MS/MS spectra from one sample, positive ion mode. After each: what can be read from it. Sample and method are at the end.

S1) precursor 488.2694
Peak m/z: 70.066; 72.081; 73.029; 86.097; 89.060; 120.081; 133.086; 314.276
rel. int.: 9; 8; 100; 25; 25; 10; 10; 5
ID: Small ions: 120.081 C8H10N+, 89.060 C4H9O2+, 86.097 C5H12N+, 73.029 C3H5O2+, 72.081 C4H10N+, 70.066 C4H8N+. Commonly read as 89.060 (polyethylene glycol unit), 86.097 (leucine or isoleucine immonium), though other structures fit. Observed at 11.0 min.

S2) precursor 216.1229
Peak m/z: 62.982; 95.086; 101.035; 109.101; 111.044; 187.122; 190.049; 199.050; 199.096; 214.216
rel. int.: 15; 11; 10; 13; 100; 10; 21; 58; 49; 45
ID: Small ions: 111.044 C6H7O2+, 109.101 C8H13+, 95.086 C7H11+. Observed at 10.9 min.

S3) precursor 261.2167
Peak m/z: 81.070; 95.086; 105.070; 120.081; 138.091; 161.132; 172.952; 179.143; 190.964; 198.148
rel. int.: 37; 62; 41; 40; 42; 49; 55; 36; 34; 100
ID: Unknown. Observed at 11.4 min.

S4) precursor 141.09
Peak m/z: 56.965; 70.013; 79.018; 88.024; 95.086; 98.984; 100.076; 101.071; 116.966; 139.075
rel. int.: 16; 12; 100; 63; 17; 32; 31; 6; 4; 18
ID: Small ions: 101.071 C4H9N2O+, 100.076 C5H10NO+, 95.086 C7H11+. Observed at 10.6 min.

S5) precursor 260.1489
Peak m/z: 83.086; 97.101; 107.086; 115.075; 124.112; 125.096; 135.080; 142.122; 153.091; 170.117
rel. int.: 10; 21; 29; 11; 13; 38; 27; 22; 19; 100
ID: Small ions: 125.096 C8H13O+, 124.112 C8H14N+, 115.075 C6H11O2+, 107.086 C8H11+, 97.101 C7H13+, 83.086 C6H11+. Observed at 11.1 min.

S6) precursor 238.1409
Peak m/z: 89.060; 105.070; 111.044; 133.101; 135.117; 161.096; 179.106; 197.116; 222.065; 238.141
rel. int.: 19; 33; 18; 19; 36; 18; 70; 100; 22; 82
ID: Small ions: 89.060 C4H9O2+. Commonly read as 89.060 (polyethylene glycol unit), though other structures fit. Observed at 11.4 min.

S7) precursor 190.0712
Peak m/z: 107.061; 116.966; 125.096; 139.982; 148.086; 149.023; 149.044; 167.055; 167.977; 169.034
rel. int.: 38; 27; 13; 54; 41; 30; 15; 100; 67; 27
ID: Reads as siloxane background ion. Confidence 0.95. Observed at 11.1 min.

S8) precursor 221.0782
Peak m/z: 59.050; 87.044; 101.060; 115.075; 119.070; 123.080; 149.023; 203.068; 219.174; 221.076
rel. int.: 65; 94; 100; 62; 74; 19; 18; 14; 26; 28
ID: Small ions: 123.080 C8H11O+, 119.070 C5H11O3+, 115.075 C6H11O2+, 101.060 C5H9O2+, 87.044 C4H7O2+, 59.050 C3H7O+. Observed at 10.8 min.

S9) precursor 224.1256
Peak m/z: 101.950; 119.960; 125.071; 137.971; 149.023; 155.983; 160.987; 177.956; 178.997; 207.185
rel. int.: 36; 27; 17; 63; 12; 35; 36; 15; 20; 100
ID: Unknown. Observed at 10.7 min.

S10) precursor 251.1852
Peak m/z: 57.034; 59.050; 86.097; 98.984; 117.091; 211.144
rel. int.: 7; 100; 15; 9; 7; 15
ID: Small ions: 117.091 C6H13O2+, 86.097 C5H12N+, 59.050 C3H7O+. Commonly read as 86.097 (leucine or isoleucine immonium), though other structures fit. Observed at 10.4 min.

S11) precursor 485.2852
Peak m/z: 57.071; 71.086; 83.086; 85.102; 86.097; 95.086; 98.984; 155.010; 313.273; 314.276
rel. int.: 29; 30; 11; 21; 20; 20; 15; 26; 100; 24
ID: Small ions: 95.086 C7H11+, 86.097 C5H12N+, 85.102 C6H13+, 83.086 C6H11+, 71.086 C5H11+, 57.071 C4H9+. Commonly read as 86.097 (leucine or isoleucine immonium), though other structures fit. Observed at 11.3 min.

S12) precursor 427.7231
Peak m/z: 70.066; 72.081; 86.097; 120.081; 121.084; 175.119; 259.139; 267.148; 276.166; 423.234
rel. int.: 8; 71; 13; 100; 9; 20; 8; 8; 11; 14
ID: Small ions: 120.081 C8H10N+, 86.097 C5H12N+, 72.081 C4H10N+, 70.066 C4H8N+. Commonly read as 120.081 (phenylalanine immonium), though other structures fit. Observed at 11.1 min.

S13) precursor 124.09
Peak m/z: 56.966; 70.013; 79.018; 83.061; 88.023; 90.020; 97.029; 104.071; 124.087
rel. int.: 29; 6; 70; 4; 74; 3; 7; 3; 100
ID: Unassigned. Observed at 10.5 min.

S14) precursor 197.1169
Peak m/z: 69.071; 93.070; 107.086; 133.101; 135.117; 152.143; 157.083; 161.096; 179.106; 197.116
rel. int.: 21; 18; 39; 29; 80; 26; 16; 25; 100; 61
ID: Small ions: 133.101 C10H13+, 107.086 C8H11+, 93.070 C7H9+, 69.071 C5H9+. Observed at 11.3 min.

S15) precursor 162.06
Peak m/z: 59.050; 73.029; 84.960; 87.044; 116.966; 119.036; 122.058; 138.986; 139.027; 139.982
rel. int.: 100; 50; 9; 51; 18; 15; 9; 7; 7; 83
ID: Small ions: 87.044 C4H7O2+, 73.029 C3H5O2+, 59.050 C3H7O+. Observed at 10.4 min.

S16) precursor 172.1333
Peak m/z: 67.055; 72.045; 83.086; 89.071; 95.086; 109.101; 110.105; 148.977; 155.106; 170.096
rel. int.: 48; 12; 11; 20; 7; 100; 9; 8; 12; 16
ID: Small ions: 109.101 C8H13+, 95.086 C7H11+, 83.086 C6H11+, 72.045 C3H6NO+, 67.055 C5H7+. Observed at 10.5 min.

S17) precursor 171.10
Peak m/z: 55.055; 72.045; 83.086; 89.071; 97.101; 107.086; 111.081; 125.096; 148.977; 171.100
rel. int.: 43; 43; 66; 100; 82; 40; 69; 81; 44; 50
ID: Small ions: 125.096 C8H13O+, 111.081 C7H11O+, 107.086 C8H11+, 97.101 C7H13+, 83.086 C6H11+. Observed at 11.2 min.

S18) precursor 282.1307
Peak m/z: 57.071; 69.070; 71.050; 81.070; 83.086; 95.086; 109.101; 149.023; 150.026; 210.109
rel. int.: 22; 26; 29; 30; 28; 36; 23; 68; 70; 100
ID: Small ions: 109.101 C8H13+, 95.086 C7H11+, 83.086 C6H11+, 81.070 C6H9+, 71.050 C4H7O+, 69.070 C5H9+, 57.071 C4H9+. Observed at 11.1 min.

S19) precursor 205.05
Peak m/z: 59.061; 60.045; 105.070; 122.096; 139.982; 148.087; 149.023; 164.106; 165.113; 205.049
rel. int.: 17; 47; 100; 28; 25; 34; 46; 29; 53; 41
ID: Small ions: 60.045 C2H6NO+, 59.061 C2H7N2+. Observed at 11.5 min.

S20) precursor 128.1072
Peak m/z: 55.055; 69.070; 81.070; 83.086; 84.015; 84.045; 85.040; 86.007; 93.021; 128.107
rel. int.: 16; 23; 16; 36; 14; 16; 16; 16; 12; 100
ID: Small ions: 84.045 C4H6NO+, 83.086 C6H11+, 81.070 C6H9+, 69.070 C5H9+. Commonly read as 84.045 (glutamate or glutamine fragment), though other structures fit. Observed at 10.6 min.

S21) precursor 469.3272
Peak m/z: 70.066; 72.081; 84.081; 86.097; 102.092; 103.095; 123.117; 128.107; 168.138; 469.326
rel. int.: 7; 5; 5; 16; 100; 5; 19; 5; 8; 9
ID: Small ions: 123.117 C9H15+, 102.092 C5H12NO+, 86.097 C5H12N+, 72.081 C4H10N+, 70.066 C4H8N+. Commonly read as 86.097 (leucine or isoleucine immonium), though other structures fit. Observed at 10.4 min.

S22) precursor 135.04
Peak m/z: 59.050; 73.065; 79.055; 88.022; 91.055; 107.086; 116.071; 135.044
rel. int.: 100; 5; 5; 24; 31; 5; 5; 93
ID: No confident match or formula. Observed at 10.2 min.

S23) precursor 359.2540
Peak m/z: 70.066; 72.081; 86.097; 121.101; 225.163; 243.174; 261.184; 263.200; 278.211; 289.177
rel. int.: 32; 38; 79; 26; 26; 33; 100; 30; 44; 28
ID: Small ions: 121.101 C9H13+, 86.097 C5H12N+, 72.081 C4H10N+, 70.066 C4H8N+. Commonly read as 86.097 (leucine or isoleucine immonium), 70.066 (proline immonium), though other structures fit. Observed at 10.4 min.

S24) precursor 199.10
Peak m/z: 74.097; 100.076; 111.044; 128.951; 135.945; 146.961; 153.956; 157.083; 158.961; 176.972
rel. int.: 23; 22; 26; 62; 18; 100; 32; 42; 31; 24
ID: Not annotated. Observed at 11.0 min.

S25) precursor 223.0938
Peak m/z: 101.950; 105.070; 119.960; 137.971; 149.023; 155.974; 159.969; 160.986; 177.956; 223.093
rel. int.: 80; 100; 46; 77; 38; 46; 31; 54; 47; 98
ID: Not annotated. Observed at 11.2 min.

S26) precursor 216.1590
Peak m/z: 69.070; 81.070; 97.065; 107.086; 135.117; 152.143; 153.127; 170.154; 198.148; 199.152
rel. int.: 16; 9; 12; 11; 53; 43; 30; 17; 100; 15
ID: Small ions: 97.065 C6H9O+, 81.070 C6H9+, 69.070 C5H9+. Observed at 11.4 min.

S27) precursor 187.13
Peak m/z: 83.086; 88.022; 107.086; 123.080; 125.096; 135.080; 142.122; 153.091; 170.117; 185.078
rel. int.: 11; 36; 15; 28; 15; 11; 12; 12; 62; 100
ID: Unassigned. Observed at 10.3 min.

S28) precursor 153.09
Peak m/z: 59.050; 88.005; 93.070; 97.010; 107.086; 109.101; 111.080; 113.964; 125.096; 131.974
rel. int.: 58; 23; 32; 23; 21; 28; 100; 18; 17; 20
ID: Small ions: 125.096 C8H13O+, 111.080 C7H11O+, 109.101 C8H13+, 107.086 C8H11+, 93.070 C7H9+, 59.050 C3H7O+. Observed at 11.3 min.

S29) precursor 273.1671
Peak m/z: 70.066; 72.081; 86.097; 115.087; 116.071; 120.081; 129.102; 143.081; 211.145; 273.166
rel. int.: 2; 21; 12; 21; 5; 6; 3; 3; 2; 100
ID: Small ions: 120.081 C8H10N+, 115.087 C5H11N2O+, 86.097 C5H12N+, 72.081 C4H10N+, 70.066 C4H8N+. Commonly read as 120.081 (phenylalanine immonium), 86.097 (leucine or isoleucine immonium), though other structures fit. Observed at 10.4 min.

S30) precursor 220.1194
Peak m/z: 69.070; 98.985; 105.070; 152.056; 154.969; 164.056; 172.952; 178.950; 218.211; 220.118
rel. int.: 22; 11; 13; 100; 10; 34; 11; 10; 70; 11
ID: Small ions: 69.070 C5H9+. Observed at 10.6 min.

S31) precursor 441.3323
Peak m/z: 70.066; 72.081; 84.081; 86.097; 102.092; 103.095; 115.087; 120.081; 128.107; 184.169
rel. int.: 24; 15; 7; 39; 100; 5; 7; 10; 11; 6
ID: Small ions: 128.107 C7H14NO+, 120.081 C8H10N+, 115.087 C5H11N2O+, 102.092 C5H12NO+, 86.097 C5H12N+, 84.081 C5H10N+, 72.081 C4H10N+, 70.066 C4H8N+. Commonly read as 86.097 (leucine or isoleucine immonium), 70.066 (proline immonium), though other structures fit. Observed at 10.3 min.

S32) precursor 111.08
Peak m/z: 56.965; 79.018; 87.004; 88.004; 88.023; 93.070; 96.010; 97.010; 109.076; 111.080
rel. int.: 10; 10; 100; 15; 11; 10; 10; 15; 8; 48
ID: Small ions: 93.070 C7H9+. Observed at 11.3 min.

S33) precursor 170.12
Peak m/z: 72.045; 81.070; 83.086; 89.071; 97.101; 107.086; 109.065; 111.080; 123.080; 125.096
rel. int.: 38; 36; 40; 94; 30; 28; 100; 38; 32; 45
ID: Small ions: 72.045 C3H6NO+. Observed at 11.1 min.

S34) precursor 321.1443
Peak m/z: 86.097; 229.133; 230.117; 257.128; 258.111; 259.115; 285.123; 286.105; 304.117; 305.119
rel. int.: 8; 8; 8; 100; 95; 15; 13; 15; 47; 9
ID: Small ions: 86.097 C5H12N+. Observed at 10.8 min.

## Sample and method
Source: Nostoc punctiforme
Mass spectrometer: Q Exactive
Preparation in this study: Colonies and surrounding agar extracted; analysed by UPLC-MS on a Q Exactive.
This injection: genotype: pks2 knockout; medium: BG110 agar (no nitrogen); strain: ATCC 29133 (PCC 73102); extract: colony and surrounding agar
Project: Nostoc punctiforme ATCC 29133
MassIVE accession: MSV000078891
